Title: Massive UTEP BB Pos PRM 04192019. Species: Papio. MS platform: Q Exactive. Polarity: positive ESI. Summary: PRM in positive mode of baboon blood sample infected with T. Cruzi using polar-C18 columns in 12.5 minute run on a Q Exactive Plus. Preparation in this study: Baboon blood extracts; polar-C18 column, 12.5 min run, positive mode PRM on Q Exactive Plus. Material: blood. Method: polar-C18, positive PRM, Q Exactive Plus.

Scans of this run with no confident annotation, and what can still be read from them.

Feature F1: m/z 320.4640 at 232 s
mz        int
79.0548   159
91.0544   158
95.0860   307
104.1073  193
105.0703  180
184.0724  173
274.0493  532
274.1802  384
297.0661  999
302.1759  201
Low-mass fragments fit 105.0703 C8H9+, 104.1073 C5H14NO+, 95.0860 C7H11+, 91.0544 C7H7+, 79.0548 C6H7+. No formula scored well. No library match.

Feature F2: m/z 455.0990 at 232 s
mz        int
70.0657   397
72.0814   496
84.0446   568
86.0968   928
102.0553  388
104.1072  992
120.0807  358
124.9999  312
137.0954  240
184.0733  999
Low-mass fragments fit 104.1072 C5H14NO+, 102.0553 C4H8NO2+, 86.0968 C5H12N+, 84.0446 C4H6NO+, 72.0814 C4H10N+, 70.0657 C4H8N+. No formula scored well. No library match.

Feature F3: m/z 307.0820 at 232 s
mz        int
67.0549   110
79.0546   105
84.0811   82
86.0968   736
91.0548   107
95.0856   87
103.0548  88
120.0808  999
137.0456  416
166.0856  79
Low-mass fragments fit 103.0548 C8H7+, 95.0856 C7H11+, 91.0548 C7H7+, 86.0968 C5H12N+, 84.0811 C5H10N+, 79.0546 C6H7+, 67.0549 C5H7+. No formula scored well. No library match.

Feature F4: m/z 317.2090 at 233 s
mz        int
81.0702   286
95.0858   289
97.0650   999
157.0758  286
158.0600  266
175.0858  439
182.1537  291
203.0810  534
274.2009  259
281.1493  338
Best ion formula, uncertain: C20H29O3+. The call may need more than this one scan. Much of the strong signal is not assigned to this ion.

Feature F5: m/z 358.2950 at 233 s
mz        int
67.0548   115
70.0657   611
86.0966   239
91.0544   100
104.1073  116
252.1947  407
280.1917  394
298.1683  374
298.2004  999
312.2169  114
Best ion formula, uncertain: C20H40NO4+. This scan alone may not settle the call. Much of the strong signal is not assigned to this ion.

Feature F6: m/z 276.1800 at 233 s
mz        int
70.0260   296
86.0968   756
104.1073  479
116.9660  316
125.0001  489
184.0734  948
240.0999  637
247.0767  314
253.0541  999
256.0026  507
Low-mass fragments fit 104.1073 C5H14NO+, 86.0968 C5H12N+. No formula scored well. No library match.

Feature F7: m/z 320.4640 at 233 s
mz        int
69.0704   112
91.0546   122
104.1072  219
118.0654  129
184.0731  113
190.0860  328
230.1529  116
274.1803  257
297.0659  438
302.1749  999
Low-mass fragments fit 118.0654 C8H8N+, 104.1072 C5H14NO+, 91.0546 C7H7+, 69.0704 C5H9+. No formula scored well. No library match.

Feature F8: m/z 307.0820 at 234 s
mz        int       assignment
55.0550   44
70.0835   47
70.0871   43
71.0862   38
81.0702   45
84.0813   37
86.0968   104
91.0546   50
120.0808  196
137.0457  999       C5H5N4O+ (loss of C11H6O2)
Best ion formula, uncertain: C16H11N4O3+. The call may need more than this one scan. (p = 0.51)

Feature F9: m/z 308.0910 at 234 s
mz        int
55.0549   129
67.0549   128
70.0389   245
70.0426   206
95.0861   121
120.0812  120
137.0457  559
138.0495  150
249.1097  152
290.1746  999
Low-mass fragments fit 120.0812 C8H10N+, 95.0861 C7H11+, 70.0389 C2H4N3+, 67.0549 C5H7+, 55.0549 C4H7+. No formula scored well. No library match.

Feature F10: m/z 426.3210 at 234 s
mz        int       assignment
70.0658   79        C4H8N+
86.0967   92        C5H12N+
89.0601   999
104.1070  72        C5H14NO+
110.0714  235
133.0859  367
166.0897  98
184.0735  188
188.1035  173
285.1699  76        C15H25O5+ (loss of C9H19N)
Best ion formula, uncertain: C24H44NO5+. (p = 0.53)

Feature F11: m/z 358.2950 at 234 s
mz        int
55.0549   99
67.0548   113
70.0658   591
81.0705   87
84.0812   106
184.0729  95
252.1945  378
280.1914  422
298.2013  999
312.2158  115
Best ion formula, uncertain: C20H40NO4+. This scan alone may not settle the call. Much of the strong signal is not assigned to this ion.

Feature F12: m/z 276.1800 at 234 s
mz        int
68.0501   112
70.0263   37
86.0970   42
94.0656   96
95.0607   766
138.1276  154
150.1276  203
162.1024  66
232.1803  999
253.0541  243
Low-mass fragments fit 95.0607 C5H7N2+, 94.0656 C6H8N+, 68.0501 C4H6N+. No formula scored well. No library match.

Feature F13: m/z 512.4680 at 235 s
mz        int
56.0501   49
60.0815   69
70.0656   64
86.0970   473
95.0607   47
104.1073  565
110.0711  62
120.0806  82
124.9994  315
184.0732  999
Low-mass fragments fit 104.1073 C5H14NO+, 86.0970 C5H12N+, 70.0656 C4H8N+, 60.0815 C3H10N+. No formula scored well. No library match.

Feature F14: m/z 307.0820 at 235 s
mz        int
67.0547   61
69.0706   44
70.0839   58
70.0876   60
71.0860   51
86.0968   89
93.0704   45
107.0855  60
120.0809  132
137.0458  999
Low-mass fragments fit 120.0809 C8H10N+, 86.0968 C5H12N+, 71.0860 C5H11+, 67.0547 C5H7+. No formula scored well. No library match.

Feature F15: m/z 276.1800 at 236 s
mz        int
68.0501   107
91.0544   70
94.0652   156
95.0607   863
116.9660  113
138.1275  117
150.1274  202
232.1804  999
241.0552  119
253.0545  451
Low-mass fragments fit 95.0607 C5H7N2+, 94.0652 C6H8N+, 91.0544 C7H7+, 68.0501 C4H6N+. No formula scored well. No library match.

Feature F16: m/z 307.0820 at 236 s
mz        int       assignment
67.0549   73
70.0854   226
79.0545   59
81.0701   79
86.0967   58
93.0697   55
95.0861   61
120.0808  87
137.0457  999       C5H5N4O+ (loss of C11H6O2)
145.1000  54
Best ion formula, uncertain: C16H11N4O3+. The call may need more than this one scan. (p = 0.60)

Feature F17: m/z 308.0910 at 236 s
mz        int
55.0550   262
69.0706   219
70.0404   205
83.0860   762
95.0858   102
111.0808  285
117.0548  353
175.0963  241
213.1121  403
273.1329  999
Low-mass fragments fit 117.0548 C5H9O3+, 95.0858 C7H11+, 83.0860 C6H11+, 69.0706 C5H9+, 55.0550 C4H7+. No formula scored well. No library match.

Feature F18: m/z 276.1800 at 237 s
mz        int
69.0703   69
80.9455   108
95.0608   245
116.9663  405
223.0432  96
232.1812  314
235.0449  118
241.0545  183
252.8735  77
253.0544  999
Low-mass fragments fit 95.0608 C5H7N2+, 69.0703 C5H9+. No formula scored well. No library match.

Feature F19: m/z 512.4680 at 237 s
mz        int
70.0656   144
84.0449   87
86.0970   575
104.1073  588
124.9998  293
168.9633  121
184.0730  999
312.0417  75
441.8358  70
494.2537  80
Low-mass fragments fit 104.1073 C5H14NO+, 86.0970 C5H12N+, 84.0449 C4H6NO+, 70.0656 C4H8N+. No formula scored well. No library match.

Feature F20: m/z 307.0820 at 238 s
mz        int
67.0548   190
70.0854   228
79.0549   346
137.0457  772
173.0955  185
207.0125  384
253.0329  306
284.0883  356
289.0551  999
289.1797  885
Low-mass fragments fit 79.0549 C6H7+, 67.0548 C5H7+. No formula scored well. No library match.

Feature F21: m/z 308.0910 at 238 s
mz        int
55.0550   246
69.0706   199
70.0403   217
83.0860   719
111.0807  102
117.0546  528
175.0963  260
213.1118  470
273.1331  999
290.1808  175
Low-mass fragments fit 117.0546 C5H9O3+, 83.0860 C6H11+, 69.0706 C5H9+, 55.0550 C4H7+. No formula scored well. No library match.

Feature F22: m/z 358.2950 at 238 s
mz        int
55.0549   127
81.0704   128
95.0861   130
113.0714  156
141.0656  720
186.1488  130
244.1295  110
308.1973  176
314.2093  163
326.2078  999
Best ion formula, uncertain: C20H40NO4+. This scan alone may not settle the call.

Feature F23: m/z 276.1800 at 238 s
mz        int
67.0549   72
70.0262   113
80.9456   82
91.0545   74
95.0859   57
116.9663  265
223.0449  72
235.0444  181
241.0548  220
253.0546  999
Low-mass fragments fit 95.0859 C7H11+, 91.0545 C7H7+, 67.0549 C5H7+. No formula scored well. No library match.

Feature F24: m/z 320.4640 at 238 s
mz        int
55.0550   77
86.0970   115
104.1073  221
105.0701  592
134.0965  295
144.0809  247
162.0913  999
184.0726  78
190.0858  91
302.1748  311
Low-mass fragments fit 105.0701 C8H9+, 104.1073 C5H14NO+, 86.0970 C5H12N+, 55.0550 C4H7+. No formula scored well. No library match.

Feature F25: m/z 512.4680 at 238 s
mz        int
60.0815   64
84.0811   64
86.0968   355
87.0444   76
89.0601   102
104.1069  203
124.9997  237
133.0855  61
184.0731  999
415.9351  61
Low-mass fragments fit 104.1069 C5H14NO+, 89.0601 C4H9O2+, 87.0444 C4H7O2+, 86.0968 C5H12N+, 84.0811 C5H10N+, 60.0815 C3H10N+. No formula scored well. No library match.

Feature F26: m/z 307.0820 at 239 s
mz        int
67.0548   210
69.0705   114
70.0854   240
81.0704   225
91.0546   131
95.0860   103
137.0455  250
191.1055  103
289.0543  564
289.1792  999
Best ion formula, uncertain: C15H15O7+. This scan alone may not settle the call.

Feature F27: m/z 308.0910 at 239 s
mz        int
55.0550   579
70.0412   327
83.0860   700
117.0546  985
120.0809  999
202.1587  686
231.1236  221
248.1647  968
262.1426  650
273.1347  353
Low-mass fragments fit 120.0809 C8H10N+, 117.0546 C5H9O3+, 83.0860 C6H11+, 55.0550 C4H7+. No formula scored well. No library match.

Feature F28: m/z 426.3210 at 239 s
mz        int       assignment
81.0703   157       C6H9+
83.0610   264
89.0601   68
93.0452   164
95.0608   253
104.1073  72
110.0715  999
184.0729  70
285.1699  221       C15H25O5+ (loss of C9H19N)
380.2537  621
Best ion formula, uncertain: C24H44NO5+. The call may need more than this one scan. (p = 0.70).
Candidates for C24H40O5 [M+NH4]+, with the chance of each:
cholic acid, CC(CCC(=O)O)C1CCC2C3C(O)CC4CC(O)CCC4(C)C3CC(O)C12C 9%
avicholic acid, CC(CCC(=O)O)C1C(O)CC2C3C(O)CC4CC(O)CCC4(C)C3CCC21C 3%
something else 88%

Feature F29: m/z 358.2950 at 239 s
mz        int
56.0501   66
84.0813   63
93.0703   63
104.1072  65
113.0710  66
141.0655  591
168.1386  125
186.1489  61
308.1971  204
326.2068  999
Best ion formula, uncertain: C20H40NO4+. This scan alone may not settle the call.

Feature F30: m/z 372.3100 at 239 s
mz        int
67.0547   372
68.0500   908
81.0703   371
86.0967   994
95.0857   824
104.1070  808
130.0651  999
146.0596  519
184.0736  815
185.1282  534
Candidate ion formulas, none certain: C21H42NO4+ 0.59. Under C21H42NO4+: assigned ions: 95.0857 C7H11+, 81.0703 C6H9+, 67.0547 C5H7+. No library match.

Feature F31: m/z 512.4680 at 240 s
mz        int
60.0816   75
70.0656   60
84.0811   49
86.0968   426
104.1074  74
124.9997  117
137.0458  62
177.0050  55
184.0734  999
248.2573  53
Low-mass fragments fit 104.1074 C5H14NO+, 86.0968 C5H12N+, 70.0656 C4H8N+, 60.0816 C3H10N+. No formula scored well. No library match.

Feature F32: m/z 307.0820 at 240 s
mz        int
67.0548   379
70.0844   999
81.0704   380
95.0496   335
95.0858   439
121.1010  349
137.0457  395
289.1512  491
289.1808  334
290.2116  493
Best ion formula, uncertain: C15H15O7+. This scan alone may not settle the call.

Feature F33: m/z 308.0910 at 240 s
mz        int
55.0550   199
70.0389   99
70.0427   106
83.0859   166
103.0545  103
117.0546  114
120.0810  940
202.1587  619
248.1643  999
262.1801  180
Low-mass fragments fit 120.0810 C8H10N+, 117.0546 C5H9O3+, 103.0545 C8H7+, 83.0859 C6H11+, 70.0389 C2H4N3+, 55.0550 C4H7+. No formula scored well. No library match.

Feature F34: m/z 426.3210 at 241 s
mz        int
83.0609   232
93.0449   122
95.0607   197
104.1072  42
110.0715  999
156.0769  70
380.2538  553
Low-mass fragments fit 95.0607 C5H7N2+, 83.0609 C4H7N2+. No formula scored well. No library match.
